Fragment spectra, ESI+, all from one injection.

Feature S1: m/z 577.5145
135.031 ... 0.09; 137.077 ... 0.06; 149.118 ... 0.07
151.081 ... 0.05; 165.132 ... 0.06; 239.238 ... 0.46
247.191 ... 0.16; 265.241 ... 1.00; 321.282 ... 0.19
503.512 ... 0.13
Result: The ion is C37H69O4+. This scan alone may not settle the call. It comes off at 53.6 min.

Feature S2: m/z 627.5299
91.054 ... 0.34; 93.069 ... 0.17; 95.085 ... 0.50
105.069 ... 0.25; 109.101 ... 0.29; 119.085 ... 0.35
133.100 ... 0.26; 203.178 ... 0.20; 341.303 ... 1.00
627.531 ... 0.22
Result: Best ion formula, uncertain: C41H71O4+. It comes off at 54.4 min.
Peaks: 91.054: C7H7+; 93.069: C7H9+; 95.085: C7H11+; 105.069: C8H9+; 109.101: C8H13+; 119.085: C9H11+; 133.100: C10H13+; 203.178: C15H23+; 341.303: C21H41O3+; 627.531: precursor

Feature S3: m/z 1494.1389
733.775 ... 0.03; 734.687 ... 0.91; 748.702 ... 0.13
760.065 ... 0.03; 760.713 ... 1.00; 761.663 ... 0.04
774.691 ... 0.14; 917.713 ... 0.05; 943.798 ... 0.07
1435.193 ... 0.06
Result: Best ion formula, uncertain: C80H164N2NaO16P2+. Another ion of the same compound would help confirm this. Some main peaks are unassigned, so the spectrum may be mixed. It comes off at 54.6 min.

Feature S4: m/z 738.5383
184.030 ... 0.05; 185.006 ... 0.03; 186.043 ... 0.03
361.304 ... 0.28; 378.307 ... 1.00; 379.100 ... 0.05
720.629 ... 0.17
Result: Best ion formula, uncertain: C42H77NO7P+. This scan alone may not settle the call. It comes off at 54.6 min.

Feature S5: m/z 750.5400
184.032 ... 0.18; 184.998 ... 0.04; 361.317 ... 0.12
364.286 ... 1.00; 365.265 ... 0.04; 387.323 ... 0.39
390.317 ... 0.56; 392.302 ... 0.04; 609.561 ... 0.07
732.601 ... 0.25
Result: The ion is C43H77NO7P+. This scan alone may not settle the call. (p = 0.93). It comes off at 54.7 min.
Peaks: 387.323: C26H43O2+

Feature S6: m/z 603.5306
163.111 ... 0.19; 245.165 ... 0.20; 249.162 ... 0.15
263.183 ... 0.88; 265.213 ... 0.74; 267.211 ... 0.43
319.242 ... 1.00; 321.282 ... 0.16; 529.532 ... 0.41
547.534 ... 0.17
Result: Best ion formula, uncertain: C39H71O4+. It comes off at 54.8 min.

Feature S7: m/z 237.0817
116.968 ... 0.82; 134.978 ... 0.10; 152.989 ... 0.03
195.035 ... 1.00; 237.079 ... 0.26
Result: Likely calcium adduct ion: CaC8H21O3S+. (p = 0.93). It comes off at 54.8 min.

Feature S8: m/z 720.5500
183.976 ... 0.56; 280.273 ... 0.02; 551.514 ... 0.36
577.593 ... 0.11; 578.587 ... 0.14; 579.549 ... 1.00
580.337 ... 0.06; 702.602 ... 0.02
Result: Best ion formula, uncertain: C39H79NO8P+. (p = 0.56). It comes off at 54.9 min.
Peaks: 578.587: C38H76NO2+

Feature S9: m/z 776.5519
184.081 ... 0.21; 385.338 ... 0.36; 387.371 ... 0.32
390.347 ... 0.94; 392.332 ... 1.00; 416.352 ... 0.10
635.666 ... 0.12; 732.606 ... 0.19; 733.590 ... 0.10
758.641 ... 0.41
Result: The ion is C45H79NO7P+. This scan alone may not settle the call. It comes off at 55.0 min.

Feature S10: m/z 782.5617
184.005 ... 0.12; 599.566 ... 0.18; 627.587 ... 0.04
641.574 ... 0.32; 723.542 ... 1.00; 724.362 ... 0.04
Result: The ion is C42H82NNaO8P+. This scan alone may not settle the call. Some main peaks are unassigned, so the spectrum may be mixed. It comes off at 55.1 min.

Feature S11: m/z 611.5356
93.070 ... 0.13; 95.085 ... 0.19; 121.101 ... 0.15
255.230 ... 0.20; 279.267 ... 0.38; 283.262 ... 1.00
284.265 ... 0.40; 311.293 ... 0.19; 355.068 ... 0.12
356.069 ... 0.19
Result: Fragments with one fitting formula: 121.101 C9H13+, 95.085 C7H11+, 93.070 C7H9+. It comes off at 55.3 min.

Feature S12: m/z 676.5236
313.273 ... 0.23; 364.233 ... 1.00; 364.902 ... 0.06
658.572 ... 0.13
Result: Best ion formula, uncertain: C37H75NO7P+. It comes off at 55.4 min.

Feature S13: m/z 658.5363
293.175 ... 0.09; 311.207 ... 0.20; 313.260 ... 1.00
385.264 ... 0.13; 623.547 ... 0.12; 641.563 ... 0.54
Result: Best ion formula, uncertain: C41H72NO5+. Likely class: Glycerolipids. (p = 0.87). It comes off at 55.6 min.
Peaks: 311.207: C17H29NO4+•

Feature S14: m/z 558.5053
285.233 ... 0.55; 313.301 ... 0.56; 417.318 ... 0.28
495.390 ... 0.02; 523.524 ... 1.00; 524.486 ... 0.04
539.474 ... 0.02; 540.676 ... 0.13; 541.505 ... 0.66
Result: Best ion formula, uncertain: C33H68NO5+. This scan alone may not settle the call. Some main peaks are unassigned, so the spectrum may be mixed. It comes off at 55.6 min.

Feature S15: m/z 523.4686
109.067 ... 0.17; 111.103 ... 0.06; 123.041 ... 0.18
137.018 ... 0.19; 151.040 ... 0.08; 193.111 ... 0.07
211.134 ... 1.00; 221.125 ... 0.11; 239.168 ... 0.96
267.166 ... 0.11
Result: The ion is C33H63O4+. This scan alone may not settle the call. It comes off at 55.6 min.

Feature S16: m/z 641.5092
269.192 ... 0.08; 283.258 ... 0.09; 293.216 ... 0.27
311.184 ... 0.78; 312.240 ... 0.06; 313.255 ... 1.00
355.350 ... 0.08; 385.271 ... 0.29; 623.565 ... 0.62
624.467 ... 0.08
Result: The ion is C41H69O5+. This scan alone may not settle the call. It comes off at 55.7 min.

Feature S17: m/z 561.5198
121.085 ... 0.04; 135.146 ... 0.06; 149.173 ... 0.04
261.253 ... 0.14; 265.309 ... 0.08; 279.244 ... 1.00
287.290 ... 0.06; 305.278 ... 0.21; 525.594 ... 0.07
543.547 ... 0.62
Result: Best ion formula, uncertain: C37H69O3+. This scan alone may not settle the call. Some main peaks are unassigned, so the spectrum may be mixed. It comes off at 55.8 min.

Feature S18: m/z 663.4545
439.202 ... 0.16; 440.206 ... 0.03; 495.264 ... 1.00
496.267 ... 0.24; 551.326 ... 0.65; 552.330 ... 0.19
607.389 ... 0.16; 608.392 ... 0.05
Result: [M+H]+ of C42H63O4P, probably Tris(2,4-di-tert-butylphenyl)phosphate, CC(C)(C)c1ccc(OP(=O)(Oc2ccc(C(C)(C)C)cc2C(C)(C)C)Oc2ccc(C(C)(C)C)cc2C(C)(C)C)c(C(C)(C)C)c1. Likely class: Organic phosphoric acids and derivatives. (p = 0.84). It comes off at 55.9 min.
Peaks: 439.202: C26H32O4P+; 495.264: C30H40O4P+; 551.326: C34H48O4P+; 607.389: C38H56O4P+ loss of C4H8
Candidates for C42H63O4P [M+H]+, with the chance of each: 84% Tris(2,4-di-tert-butylphenyl)phosphate, CC(C)(C)c1ccc(OP(=O)(Oc2ccc(C(C)(C)C)cc2C(C)(C)C)Oc2ccc(C(C)(C)C)cc2C(C)(C)C)c(C(C)(C)C)c1; 16% something else

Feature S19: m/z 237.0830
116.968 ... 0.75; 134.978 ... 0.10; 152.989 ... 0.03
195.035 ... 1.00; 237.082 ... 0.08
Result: Likely calcium adduct ion: CaC8H21O3S+. (p = 0.93). It comes off at 56.0 min.

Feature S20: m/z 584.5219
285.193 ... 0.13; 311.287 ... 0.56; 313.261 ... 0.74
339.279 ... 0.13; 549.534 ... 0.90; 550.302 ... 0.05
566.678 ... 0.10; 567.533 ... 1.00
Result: Best ion formula, uncertain: C35H70NO5+. This scan alone may not settle the call. Some main peaks are unassigned, so the spectrum may be mixed. It comes off at 56.1 min.

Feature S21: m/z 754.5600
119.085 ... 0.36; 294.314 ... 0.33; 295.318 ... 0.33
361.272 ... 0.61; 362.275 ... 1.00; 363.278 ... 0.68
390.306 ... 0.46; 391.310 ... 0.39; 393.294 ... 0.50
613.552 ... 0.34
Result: Fragments with one fitting formula: 119.085 C9H11+. It comes off at 56.1 min.

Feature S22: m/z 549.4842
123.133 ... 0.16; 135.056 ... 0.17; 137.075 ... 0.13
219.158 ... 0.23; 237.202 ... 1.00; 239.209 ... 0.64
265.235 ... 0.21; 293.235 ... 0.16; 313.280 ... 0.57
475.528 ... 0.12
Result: The ion is C35H65O4+. This scan alone may not settle the call. It comes off at 56.2 min.

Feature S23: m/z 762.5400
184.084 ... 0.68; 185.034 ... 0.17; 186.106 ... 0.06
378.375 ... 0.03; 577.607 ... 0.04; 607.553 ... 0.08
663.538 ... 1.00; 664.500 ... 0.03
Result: Best ion formula, uncertain: C44H77NO7P+. This scan alone may not settle the call. It comes off at 56.2 min.

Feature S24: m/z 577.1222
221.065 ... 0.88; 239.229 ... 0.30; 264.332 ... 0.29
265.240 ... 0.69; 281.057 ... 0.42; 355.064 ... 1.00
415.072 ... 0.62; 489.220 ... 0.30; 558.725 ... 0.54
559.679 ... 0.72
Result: Precursor loses C6H10O5 to 415.072. It comes off at 56.2 min.

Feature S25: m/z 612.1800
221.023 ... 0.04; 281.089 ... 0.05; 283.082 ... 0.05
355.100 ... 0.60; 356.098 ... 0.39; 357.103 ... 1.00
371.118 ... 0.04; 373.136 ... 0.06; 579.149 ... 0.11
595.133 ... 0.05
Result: Likely siloxane background ion. This scan alone may not settle the call. (p = 0.93). It comes off at 56.3 min.

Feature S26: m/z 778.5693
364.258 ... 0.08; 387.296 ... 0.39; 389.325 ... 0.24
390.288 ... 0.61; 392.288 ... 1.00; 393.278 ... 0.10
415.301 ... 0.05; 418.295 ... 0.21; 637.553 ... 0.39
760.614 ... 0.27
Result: Best ion formula, uncertain: C45H81NO7P+. It comes off at 56.3 min.

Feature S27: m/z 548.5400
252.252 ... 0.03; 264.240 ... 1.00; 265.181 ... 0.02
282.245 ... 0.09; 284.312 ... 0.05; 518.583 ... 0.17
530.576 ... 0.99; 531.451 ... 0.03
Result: The ion is C36H70NO2+. This scan alone may not settle the call. Some main peaks are unassigned, so the spectrum may be mixed. It comes off at 56.4 min.

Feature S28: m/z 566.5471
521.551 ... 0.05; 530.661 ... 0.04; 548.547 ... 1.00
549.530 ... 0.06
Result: The ion is C36H72NO3+. Some main peaks are unassigned, so the spectrum may be mixed. It comes off at 56.5 min.

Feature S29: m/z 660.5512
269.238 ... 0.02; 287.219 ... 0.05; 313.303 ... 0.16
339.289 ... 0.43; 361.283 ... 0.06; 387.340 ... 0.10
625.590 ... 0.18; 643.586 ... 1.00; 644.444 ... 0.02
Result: Best ion formula, uncertain: C41H74NO5+. Some main peaks are unassigned, so the spectrum may be mixed. It comes off at 56.6 min.

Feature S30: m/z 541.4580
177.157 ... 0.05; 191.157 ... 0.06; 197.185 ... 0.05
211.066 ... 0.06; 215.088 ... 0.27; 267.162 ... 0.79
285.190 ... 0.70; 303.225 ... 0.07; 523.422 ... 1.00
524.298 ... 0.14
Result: The ion is C36H61O3+. This scan alone may not settle the call. Some main peaks are unassigned, so the spectrum may be mixed. It comes off at 56.7 min.

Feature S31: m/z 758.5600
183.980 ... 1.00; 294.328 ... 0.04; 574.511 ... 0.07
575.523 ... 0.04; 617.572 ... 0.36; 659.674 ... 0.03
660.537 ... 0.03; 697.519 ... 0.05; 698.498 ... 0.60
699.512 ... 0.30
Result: Best ion formula, uncertain: C40H82NNaO8P+. Another ion of the same compound would help confirm this. It comes off at 56.8 min.

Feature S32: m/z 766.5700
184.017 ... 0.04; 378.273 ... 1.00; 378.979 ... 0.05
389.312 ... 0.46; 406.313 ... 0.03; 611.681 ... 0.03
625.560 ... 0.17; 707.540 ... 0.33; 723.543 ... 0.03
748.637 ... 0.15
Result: The ion is C44H81NO7P+. It comes off at 56.8 min.

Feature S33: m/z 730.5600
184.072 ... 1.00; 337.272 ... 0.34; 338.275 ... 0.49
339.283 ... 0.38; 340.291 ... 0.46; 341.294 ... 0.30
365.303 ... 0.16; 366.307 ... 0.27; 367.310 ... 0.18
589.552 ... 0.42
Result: Not annotated. It comes off at 56.8 min.

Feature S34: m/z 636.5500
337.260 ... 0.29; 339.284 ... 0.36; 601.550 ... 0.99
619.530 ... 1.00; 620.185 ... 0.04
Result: The ion is C39H74NO5+. This scan alone may not settle the call. Some main peaks are unassigned, so the spectrum may be mixed. It comes off at 56.9 min.

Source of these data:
Source: Mus musculus
Acquired on: LTQ Orbitrap Velos
Study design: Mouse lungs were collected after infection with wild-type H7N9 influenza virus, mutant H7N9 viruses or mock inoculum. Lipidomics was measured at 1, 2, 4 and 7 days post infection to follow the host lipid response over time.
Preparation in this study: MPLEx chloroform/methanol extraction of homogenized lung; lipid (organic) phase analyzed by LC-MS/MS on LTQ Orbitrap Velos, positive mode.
Sample: material: lung; time: 4 days; method: lipidomics LC-MS/MS positive mode, LTQ Orbitrap Velos
Study: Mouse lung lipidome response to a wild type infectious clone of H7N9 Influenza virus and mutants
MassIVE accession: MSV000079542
